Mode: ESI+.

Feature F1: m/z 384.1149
55.055 56 = C4H7+, 57.071 50 = C4H9+, 67.055 115 = C5H7+,
69.070 120 = C5H9+, 70.066 292 = C4H8N+, 71.086 45 = C5H11+,
72.081 141 = C4H10N+, 79.055 106 = C6H7+, 81.070 267 = C6H9+,
84.045 140 = C4H6NO+, 84.081 213 = C5H10N+, 86.097 140 = C5H12N+,
91.055 104 = C7H7+, 93.070 112 = C7H9+, 95.086 240 = C7H11+,
97.065 219 = C6H9O+, 107.086 55 = C8H11+, 109.065 220 = C7H9O+,
109.101 97 = C8H13+, 110.072 188 = C5H8N3+, 119.086 52 = C9H11+,
120.081 135 = C8H10N+, 121.101 49 = C9H13+, 129.103 52 = C6H13N2O+,
133.102 49 = C10H13+, 136.062 204 = C5H6N5+ protonated adenine, 161.132 47,
162.077 372, 184.073 96, 188.057 152,
192.052 213 = C7H6N5O2+ (C7H12O6 lost), 206.068 98 = C8H8N5O2+ (C6H10O6 lost), 234.061 93 = C8H12NO7+ (C6H6N4O lost),
252.072 1000, 253.075 123, 384.115 244 = C14H18N5O8+ (precursor)
What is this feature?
Likely S-N6-succinyladenosine, O=C(O)CC(Nc1ncnc2c1ncn2C1OC(CO)C(O)C1O)C(=O)O (C14H17N5O8, [M+H]+). Estimated probability 0.86. Retention 0.9 min.
Candidates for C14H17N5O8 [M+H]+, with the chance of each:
- S-N6-succinyladenosine, O=C(O)CC(Nc1ncnc2c1ncn2C1OC(CO)C(O)C1O)C(=O)O, p=86%
- something else, p=14%

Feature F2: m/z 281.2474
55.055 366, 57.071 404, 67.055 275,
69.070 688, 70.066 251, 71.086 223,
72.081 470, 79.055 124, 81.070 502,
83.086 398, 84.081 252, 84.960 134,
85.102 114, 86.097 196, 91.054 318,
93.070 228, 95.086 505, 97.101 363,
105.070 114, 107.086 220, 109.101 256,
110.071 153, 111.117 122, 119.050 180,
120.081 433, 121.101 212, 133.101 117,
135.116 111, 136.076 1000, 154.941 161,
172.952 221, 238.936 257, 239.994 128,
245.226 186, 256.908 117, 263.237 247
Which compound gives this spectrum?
Precursor loses H2O to 263.237. By mass alone: 135.116 C10H15+, 121.101 C9H13+, 111.117 C8H15+, 109.101 C8H13+, 107.086 C8H11+, 97.101 C7H13+, 95.086 C7H11+, 93.070 C7H9+, 85.102 C6H13+, 83.086 C6H11+, 81.070 C6H9+, 79.055 C6H7+, 72.081 C4H10N+, 71.086 C5H11+, 70.066 C4H8N+, 69.070 C5H9+, 67.055 C5H7+, 57.071 C4H9+, 55.055 C4H7+. Commonly read as 70.066 (proline immonium), though other structures fit. Retention 0.9 min.

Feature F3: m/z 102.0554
55.019 24, 55.055 68, 56.050 108 = C3H6N+ (CH2O2 lost),
56.965 442, 57.034 135 = C3H5O+ (CH3NO lost), 57.070 30,
58.029 23, 58.066 54 = C3H8N+ (CO2 lost), 60.045 132 = C2H6NO+ (C2H2O lost),
70.013 60, 72.081 21, 74.024 41 = C2H4NO2+ (C2H4 lost),
74.061 38, 79.018 272, 83.013 30,
83.050 21, 84.045 109 = C4H6NO+ (H2O lost), 84.960 22,
85.029 1000 = C4H5O2+ (NH3 lost), 86.032 39, 88.023 109,
100.076 436, 102.055 229 = C4H8NO2+ (precursor)
Which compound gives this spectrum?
C4H8NO2+; most likely C4H7NO2 as [M+H]+. No structure assigned. Estimated probability 0.88. Retention 0.9 min.
Candidates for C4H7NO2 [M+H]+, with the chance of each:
- Acetoacetamide, CC(=O)CC(N)=O, p=10%
- something else, p=90%

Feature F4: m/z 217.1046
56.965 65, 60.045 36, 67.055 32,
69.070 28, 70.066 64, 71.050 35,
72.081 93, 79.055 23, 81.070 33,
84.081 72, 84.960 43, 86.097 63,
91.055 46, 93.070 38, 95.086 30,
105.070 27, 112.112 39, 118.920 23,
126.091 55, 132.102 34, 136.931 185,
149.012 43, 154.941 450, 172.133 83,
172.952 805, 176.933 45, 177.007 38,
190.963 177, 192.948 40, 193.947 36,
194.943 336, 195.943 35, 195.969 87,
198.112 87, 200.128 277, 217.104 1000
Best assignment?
Reads as inorganic or metal-containing ion. A better scan would help confirm this. Estimated probability 0.78. Retention 1.0 min.

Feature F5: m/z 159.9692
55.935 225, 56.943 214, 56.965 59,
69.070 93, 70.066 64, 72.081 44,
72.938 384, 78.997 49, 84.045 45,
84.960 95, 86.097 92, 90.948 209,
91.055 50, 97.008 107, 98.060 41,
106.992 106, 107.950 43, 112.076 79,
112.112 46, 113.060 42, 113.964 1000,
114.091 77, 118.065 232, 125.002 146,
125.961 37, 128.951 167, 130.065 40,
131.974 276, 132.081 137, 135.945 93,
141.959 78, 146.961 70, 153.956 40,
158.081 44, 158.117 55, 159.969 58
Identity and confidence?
Reads as iron adduct ion (FeC3H6NO3+). Estimated probability 0.97. Retention 0.9 min.

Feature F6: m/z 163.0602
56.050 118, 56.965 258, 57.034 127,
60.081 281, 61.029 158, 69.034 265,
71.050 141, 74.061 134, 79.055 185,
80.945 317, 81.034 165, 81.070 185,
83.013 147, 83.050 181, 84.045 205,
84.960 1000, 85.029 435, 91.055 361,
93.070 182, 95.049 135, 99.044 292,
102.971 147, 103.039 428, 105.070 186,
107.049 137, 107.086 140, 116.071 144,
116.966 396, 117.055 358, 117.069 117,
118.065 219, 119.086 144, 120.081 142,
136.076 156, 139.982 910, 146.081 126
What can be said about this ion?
Precursor loses CH2O2 to 117.055, C2H4O2 to 103.039, CH2O2 + H2O to 99.044. By mass alone: 117.055 C5H9O3+, 103.039 C4H7O3+, 99.044 C5H7O2+, 95.049 C6H7O+, 93.070 C7H9+, 85.029 C4H5O2+, 84.045 C4H6NO+, 83.050 C5H7O+, 71.050 C4H7O+, 69.034 C4H5O+, 61.029 C2H5O2+, 57.034 C3H5O+, 56.050 C3H6N+. Commonly read as 85.029 (the acylcarnitine marker), 84.045 (glutamate or glutamine fragment), though other structures fit. Retention 0.9 min.

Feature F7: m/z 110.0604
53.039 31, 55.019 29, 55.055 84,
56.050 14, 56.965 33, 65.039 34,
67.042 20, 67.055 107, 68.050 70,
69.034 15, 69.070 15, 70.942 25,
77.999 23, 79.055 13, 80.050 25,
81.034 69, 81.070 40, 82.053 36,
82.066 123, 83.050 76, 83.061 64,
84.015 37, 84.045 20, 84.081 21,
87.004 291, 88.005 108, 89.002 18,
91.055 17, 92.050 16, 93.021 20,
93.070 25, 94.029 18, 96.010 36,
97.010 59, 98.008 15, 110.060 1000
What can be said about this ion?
The ion is C6H8NO+. A better scan would help confirm this. Retention 1.0 min.

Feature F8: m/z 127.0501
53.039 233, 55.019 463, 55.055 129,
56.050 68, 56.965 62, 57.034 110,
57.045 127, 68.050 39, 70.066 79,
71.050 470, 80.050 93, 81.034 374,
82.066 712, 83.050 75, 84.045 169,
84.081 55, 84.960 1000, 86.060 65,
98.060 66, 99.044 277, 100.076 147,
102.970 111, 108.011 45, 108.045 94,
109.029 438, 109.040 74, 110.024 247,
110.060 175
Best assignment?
C5H7N2O2+; most likely C5H6N2O2 as [M+H]+. No structure assigned. Retention 0.9 min.

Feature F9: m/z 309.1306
55.055 50 = C4H7+, 57.071 22 = C4H9+, 58.996 39,
67.055 63 = C5H7+, 69.070 49 = C5H9+, 70.066 187 = C4H8N+,
71.086 22 = C5H11+, 72.081 55 = C4H10N+, 76.022 246,
79.055 40 = C6H7+, 81.070 103 = C6H9+, 83.086 24 = C6H11+,
84.045 356 = C4H6NO+, 84.081 109 = C5H10N+, 85.048 54,
86.097 68 = C5H12N+, 93.070 37 = C7H9+, 95.086 109 = C7H11+,
98.060 21 = C5H8NO+, 105.070 20 = C8H9+, 107.085 39 = C8H11+,
109.101 62 = C8H13+, 110.071 61 = C5H8N3+ (C7H9N3O4 lost), 116.016 52,
120.081 46 = C8H10N+ (C4H7N5O4 lost), 121.101 22, 129.102 23 = C6H13N2O+ (C6H4N4O3 lost),
130.050 155 = C5H8NO3+ (C7H9N5O lost), 144.011 20, 162.022 94,
172.952 51, 179.048 147, 213.123 38,
231.043 43, 233.058 46, 309.130 1000 = C12H17N6O4+ (precursor)
Which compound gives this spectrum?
Best ion formula, uncertain: C12H17N6O4+. Another ion of the same compound would help confirm this. Estimated probability 0.82. Retention 1.0 min.

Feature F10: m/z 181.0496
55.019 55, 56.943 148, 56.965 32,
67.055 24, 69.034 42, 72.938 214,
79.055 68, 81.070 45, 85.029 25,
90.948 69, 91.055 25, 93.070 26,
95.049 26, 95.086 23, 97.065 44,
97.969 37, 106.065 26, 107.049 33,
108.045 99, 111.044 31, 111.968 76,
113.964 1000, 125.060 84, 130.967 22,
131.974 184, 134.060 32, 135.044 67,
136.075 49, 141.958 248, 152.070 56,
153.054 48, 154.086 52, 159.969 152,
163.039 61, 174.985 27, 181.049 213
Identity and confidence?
Best ion formula, uncertain: C9H9O4+. The call may need more than this one scan. Some main peaks are unassigned, so the spectrum may be mixed. Retention 1.0 min.

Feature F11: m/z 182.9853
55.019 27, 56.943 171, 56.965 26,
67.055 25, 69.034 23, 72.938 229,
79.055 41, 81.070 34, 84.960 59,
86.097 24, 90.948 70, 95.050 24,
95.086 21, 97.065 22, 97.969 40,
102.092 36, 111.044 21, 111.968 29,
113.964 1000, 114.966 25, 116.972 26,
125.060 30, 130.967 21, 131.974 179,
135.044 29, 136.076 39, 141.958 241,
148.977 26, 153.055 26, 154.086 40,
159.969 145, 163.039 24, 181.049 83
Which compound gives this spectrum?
Reads as iron adduct ion (FeC5H7N2O2+). Estimated probability 0.76. Retention 0.9 min.

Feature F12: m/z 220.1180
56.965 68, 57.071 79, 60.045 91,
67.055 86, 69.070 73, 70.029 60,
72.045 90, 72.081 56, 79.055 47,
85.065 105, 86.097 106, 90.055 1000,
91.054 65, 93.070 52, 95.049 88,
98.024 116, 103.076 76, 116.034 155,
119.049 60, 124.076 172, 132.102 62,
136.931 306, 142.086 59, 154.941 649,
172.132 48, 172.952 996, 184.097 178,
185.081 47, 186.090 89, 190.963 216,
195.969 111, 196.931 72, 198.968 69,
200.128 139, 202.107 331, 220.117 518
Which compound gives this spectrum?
Likely pantothenic acid, CC(C)(CO)C(O)C(=O)NCCC(=O)O (C9H17NO5, [M+H]+). Retention 0.9 min.

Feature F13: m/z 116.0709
55.055 89 = C4H7+ (CH3NO2 lost), 59.050 69 = C3H7O+ (C2H3NO lost), 59.074 23,
68.050 33, 69.034 30, 69.070 25,
70.066 1000 = C4H8N+ (CH2O2 lost), 71.050 22, 71.069 51,
72.081 749 = C4H10N+ (CO2 lost), 87.044 91 = C4H7O2+ (CH3N lost), 114.055 46,
114.066 147, 114.091 111, 116.071 209 = C5H10NO2+ (precursor)
Identity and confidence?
[M+H]+ of C5H9NO2; best candidate, uncertain: Proline, O=C(O)C1CCCN1. Likely class: Carboxylic acids and derivatives. Estimated probability 0.68. Retention 0.8 min.
Candidates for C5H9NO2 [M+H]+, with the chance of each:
- Proline, O=C(O)C1CCCN1, p=68%
- 2-imino-3-methylbutanoic acid, CC(C)C(=N)C(=O)O, p=4%
- 2-(prop-1-enylamino)acetic acid, CC=CNCC(=O)O, p=3%
- something else, p=25%

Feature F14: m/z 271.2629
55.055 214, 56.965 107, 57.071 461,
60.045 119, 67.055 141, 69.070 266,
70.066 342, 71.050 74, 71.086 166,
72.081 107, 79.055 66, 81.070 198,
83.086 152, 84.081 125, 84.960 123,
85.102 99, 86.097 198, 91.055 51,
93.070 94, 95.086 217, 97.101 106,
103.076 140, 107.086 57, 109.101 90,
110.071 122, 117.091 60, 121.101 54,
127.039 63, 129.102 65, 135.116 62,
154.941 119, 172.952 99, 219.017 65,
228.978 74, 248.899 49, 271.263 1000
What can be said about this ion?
By mass alone: 103.076 C5H11O2+, 97.101 C7H13+, 85.102 C6H13+, 83.086 C6H11+, 71.086 C5H11+, 71.050 C4H7O+, 70.066 C4H8N+, 69.070 C5H9+, 67.055 C5H7+, 60.045 C2H6NO+, 57.071 C4H9+, 55.055 C4H7+. Commonly read as 70.066 (proline immonium), though other structures fit. Retention 1.0 min.

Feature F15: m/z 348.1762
55.055 81 = C4H7+, 56.966 93, 60.045 713 = C2H6NO+,
67.055 212 = C5H7+, 69.071 105 = C5H9+, 70.066 755 = C4H8N+,
72.081 294 = C4H10N+, 74.061 96 = C3H8NO+, 81.070 247 = C6H9+,
84.045 467 = C4H6NO+, 84.081 468 = C5H10N+, 85.029 90 = C4H5O2+,
86.097 1000 = C5H12N+, 87.056 104 = C3H7N2O+, 93.070 229 = C7H9+,
95.086 218 = C7H11+, 98.060 222 = C5H8NO+, 102.055 310 = C4H8NO2+,
105.071 83 = C8H9+, 109.102 85 = C8H13+, 110.071 127 = C5H8N3+,
120.081 94 = C8H10N+, 126.055 539 = C6H8NO2+, 129.102 239 = C6H13N2O+,
132.102 111 = C6H14NO2+, 136.062 864, 144.066 117 = C6H10NO3+,
152.057 87 = C4H10NO5+ (C10H16N2O2 lost), 154.050 290 = C7H8NO3+ (C7H18N2O4 lost), 171.076 133 = C7H11N2O3+ (C7H15NO4 lost),
189.087 661 = C7H13N2O4+ (C7H13NO3 lost), 201.124 99 = C9H17N2O3+ (C5H9NO4 lost), 217.081 875 = C8H13N2O5+ (C6H13NO2 lost),
250.880 101, 261.056 81, 268.890 262
Best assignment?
C14H26N3O7+; most likely C14H25N3O7 as [M+H]+. No structure assigned. Estimated probability 0.84. Retention 1.0 min.
Candidates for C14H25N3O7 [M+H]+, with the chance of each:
- Thr-Asp-Leu, CC(C)CC(NC(=O)C(CC(=O)O)NC(=O)C(N)C(C)O)C(=O)O, p=8%
- Thr-Asp-Ile, CCC(C)C(NC(=O)C(CC(=O)O)NC(=O)C(N)C(C)O)C(=O)O, p=5%
- Ser-Glu-Leu, CC(C)CC(NC(=O)C(CCC(=O)O)NC(=O)C(N)CO)C(=O)O, p=5%
- something else, p=82%

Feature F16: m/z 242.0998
55.055 52 = C4H7+ (C5H10NNaO5 lost), 56.965 42, 57.071 58 = C4H9+ (C5H8NNaO5 lost),
60.045 31 = C2H6NO+ (C7H11NaO4 lost), 67.055 55 = C5H7+ (C4H10NNaO5 lost), 69.070 69 = C5H9+ (C4H8NNaO5 lost),
70.066 125 = C4H8N+ (C5H9NaO5 lost), 71.050 27 = C4H7O+ (C5H10NNaO4 lost), 71.086 36 = C5H11+ (C4H6NNaO5 lost),
72.081 37 = C4H10N+ (C5H7NaO5 lost), 79.055 38 = C6H7+ (C3H10NNaO5 lost), 81.034 27 = C5H5O+ (C4H12NNaO4 lost),
81.070 76 = C6H9+ (C3H8NNaO5 lost), 83.061 49, 83.086 31 = C6H11+ (C3H6NNaO5 lost),
84.045 315 = C4H6NO+ (C5H11NaO4 lost), 84.081 83 = C5H10N+ (C4H7NaO5 lost), 84.960 36,
86.097 341 = C5H12N+ (C4H5NaO5 lost), 93.070 38 = C7H9+ (C2H8NNaO5 lost), 95.086 69 = C7H11+ (C2H6NNaO5 lost),
107.086 36 = C8H11+ (CH6NNaO5 lost), 109.101 30 = C8H13+ (CH4NNaO5 lost), 112.037 55 = C3H7NNaO2+ (C6H10O3 lost),
112.050 71, 129.102 27, 132.102 160 = C6H14NO2+ (C3H3NaO3 lost),
153.052 36 = C6H10NaO3+ (C3H7NO2 lost), 154.942 64, 172.952 101,
184.969 36, 194.943 28, 197.128 144,
214.216 49, 224.088 42, 242.099 1000 = C9H17NNaO5+ (precursor)
Identity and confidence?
C9H17NNaO5+; most likely C9H17NO5 as [M+Na]+. No structure assigned. A better scan would help confirm this. Estimated probability 0.77. Retention 0.9 min.
Candidates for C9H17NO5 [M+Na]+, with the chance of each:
- pantothenic acid, CC(C)(CO)C(O)C(=O)NCCC(=O)O, p=10%
- 3-[(2,4-dihydroxy-4-methylpentanoyl)amino]propanoic acid, CC(C)(O)CC(O)C(=O)NCCC(=O)O, p=4%
- something else, p=86%

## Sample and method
Organism or sample type: Mus musculus
MS platform: Q Exactive Plus
Study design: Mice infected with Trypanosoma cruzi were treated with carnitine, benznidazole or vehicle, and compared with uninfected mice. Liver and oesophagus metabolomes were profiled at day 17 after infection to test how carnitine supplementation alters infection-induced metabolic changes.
Run details: material: oesophagus; time: 17 days after infection; treatment: infected, benznidazole; health: acute Chagas disease; strain: C3H/HeJ; method: C8 column, positive mode, Q Exactive Plus
Data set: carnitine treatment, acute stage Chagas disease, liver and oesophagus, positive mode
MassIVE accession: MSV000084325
